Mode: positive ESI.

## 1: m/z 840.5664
peaks = {89.060: (151, "C4H9O2+"), 133.085: 178, 149.098: 32, 177.111: 60, 233.190: 132, 277.215: (65, "C18H29O2+"), 278.223: 43, 311.293: (94, "C20H39O2+"), 669.416: 90, 670.427: 30, 713.434: (81, "C34H65O15+ (loss of C8H17N)"), 823.538: (76, "C42H79O15+ (loss of NH3)"), 824.552: 70, 840.567: (999, "C42H82NO15+ (precursor)")}
Best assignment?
Best ion formula, uncertain: C42H82NO15+. Estimated probability 0.58. Observed at 14.3 min.
Ranked candidates for C42H78O15 [M+NH4]+: Triton X-100.14, CC(C)(C)CC(C)(C)c1ccc(OCCOCCOCCOCCOCCOCCOCCOCCOCCOCCOCCOCCOCCOCCO)cc1 (0.10) | CCCCCCCCc1ccc(OCCOCCOCCOCCOCCOCCOCCOCCOCCOCCOCCOCCOCCOCCO)cc1 (0.07) | something else (0.83)

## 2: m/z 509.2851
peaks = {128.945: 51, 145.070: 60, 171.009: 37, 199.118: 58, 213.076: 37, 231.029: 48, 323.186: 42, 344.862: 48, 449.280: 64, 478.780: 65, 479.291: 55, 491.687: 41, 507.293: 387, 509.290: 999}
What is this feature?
Best ion formula, uncertain: C26H46KO7+. Another ion of the same compound would help confirm this. Observed at 14.3 min.

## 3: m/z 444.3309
peaks = {89.059: 72, 121.065: (148, "C8H9O+"), 133.085: 139, 147.079: (54, "C10H11O+"), 165.092: 150, 177.112: 31, 209.116: 37, 233.190: 108, 277.216: 104, 315.178: (673, "C16H27O6+ from *c1ccc(OCCOCCOCCOCCOCCO)cc1"), 316.184: 131, 427.303: (999, "C24H43O6+ (loss of NH3)"), 428.307: 183, 444.332: (301, "C24H46NO6+ (precursor)")}
Which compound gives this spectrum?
[M+NH4]+ of C24H42O6, probably CC(C)(C)CC(C)(C)c1ccc(OCCOCCOCCOCCOCCO)cc1. Estimated probability 0.75. Observed at 14.3 min.
Ranked candidates for C24H42O6 [M+NH4]+: CC(C)(C)CC(C)(C)c1ccc(OCCOCCOCCOCCOCCO)cc1 (0.75) | CCCCCC(C)(C)c1ccc(OCCOCCOCCOCCOCCO)cc1 (0.05) | something else (0.20)

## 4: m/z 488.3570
peaks = {89.060: 118, 121.063: (86, "C8H9O+"), 133.086: 143, 147.081: (41, "C10H11O+"), 165.091: (80, "C10H13O2+"), 177.112: 88, 209.116: 38, 233.190: 133, 277.215: 108, 359.205: (340, "C18H31O7+ from *c1ccc(OCCOCCOCCOCCOCCOCCO)cc1"), 360.209: 86, 471.331: (999, "C26H47O7+ (loss of NH3)"), 472.335: 218, 488.356: (654, "C26H50NO7+ (precursor)")}
What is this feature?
[M+NH4]+ of C26H46O7, probably CC(C)(C)CC(C)(C)c1ccc(OCCOCCOCCOCCOCCOCCO)cc1. Class: Benzene and substituted derivatives. Estimated probability 0.76. Observed at 14.2 min.
Ranked candidates for C26H46O7 [M+NH4]+: CC(C)(C)CC(C)(C)c1ccc(OCCOCCOCCOCCOCCOCCO)cc1 (0.76) | something else (0.24)

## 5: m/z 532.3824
peaks = {89.060: 105, 121.064: (85, "C8H9O+"), 133.085: 132, 147.079: (37, "C10H11O+"), 165.090: (69, "C10H13O2+"), 177.114: 60, 233.190: 141, 277.215: (137, "C18H29O2+ from *CCOCCOc1ccc(C(C)(C)CC(C)(C)C)cc1"), 321.240: 32, 403.231: (153, "C20H35O8+ from *c1ccc(OCCOCCOCCOCCOCCOCCOCCO)cc1"), 515.355: (747, "C28H51O8+ (loss of NH3)"), 516.359: 198, 517.362: 40, 532.382: (999, "C28H54NO8+ (precursor)")}
Identity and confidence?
[M+NH4]+ of C28H50O8, probably CC(C)(C)CC(C)(C)c1ccc(OCCOCCOCCOCCOCCOCCOCCO)cc1. Class: Benzene and substituted derivatives. Estimated probability 0.76. Observed at 14.2 min.
Ranked candidates for C28H50O8 [M+NH4]+: CC(C)(C)CC(C)(C)c1ccc(OCCOCCOCCOCCOCCOCCOCCO)cc1 (0.76) | CCCCCC(C)(C)c1ccc(OCCOCCOCCOCCOCCOCCOCCO)cc1 (0.04) | something else (0.20)

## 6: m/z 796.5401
peaks = {89.060: (166, "C4H9O2+"), 121.064: (35, "C8H9O+"), 133.085: 95, 147.082: 61, 149.099: 40, 165.090: (51, "C10H13O2+"), 233.189: 88, 234.189: 40, 277.215: (124, "C18H29O2+"), 311.293: (69, "C20H39O2+"), 625.393: 37, 779.513: (108, "C40H75O14+ (loss of NH3)"), 780.518: 43, 796.541: (999, "C40H78NO14+ (precursor)")}
Best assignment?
[M+NH4]+ of C40H74O14; best candidate, uncertain: Triton X-100.13, CC(C)(C)CC(C)(C)c1ccc(OCCOCCOCCOCCOCCOCCOCCOCCOCCOCCOCCOCCOCCO)cc1. Estimated probability 0.69. Observed at 14.3 min.
Ranked candidates for C40H74O14 [M+NH4]+: Triton X-100.13, CC(C)(C)CC(C)(C)c1ccc(OCCOCCOCCOCCOCCOCCOCCOCCOCCOCCOCCOCCOCCO)cc1 (0.69) | something else (0.31)

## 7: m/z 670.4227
peaks = {171.065: (19, "C8H11O4+"), 243.122: (23, "C12H19O5+"), 287.145: (17, "C21H19O+"), 331.173: (18, "C16H27O7+"), 347.172: 16, 419.224: 22, 435.217: 15, 597.325: 23, 667.465: 32, 670.422: (999, "C28H64NO16+ (precursor)")}
Which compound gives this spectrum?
Ion formula C28H64NO16+; adduct and structure open. Another ion of the same compound would help confirm this. Estimated probability 0.93. Observed at 14.4 min.

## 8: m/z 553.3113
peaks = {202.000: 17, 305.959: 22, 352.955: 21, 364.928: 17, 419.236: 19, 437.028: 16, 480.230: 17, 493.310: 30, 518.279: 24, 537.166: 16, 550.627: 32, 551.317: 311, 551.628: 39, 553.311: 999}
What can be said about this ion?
Ion formula C28H50KO8+; adduct and structure open. Another ion of the same compound would help confirm this. Observed at 14.2 min.

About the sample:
Sample origin: Citrus sinensis
MS platform: maXis 4G
Material: leaf
Extract: ethanol (100%)
Data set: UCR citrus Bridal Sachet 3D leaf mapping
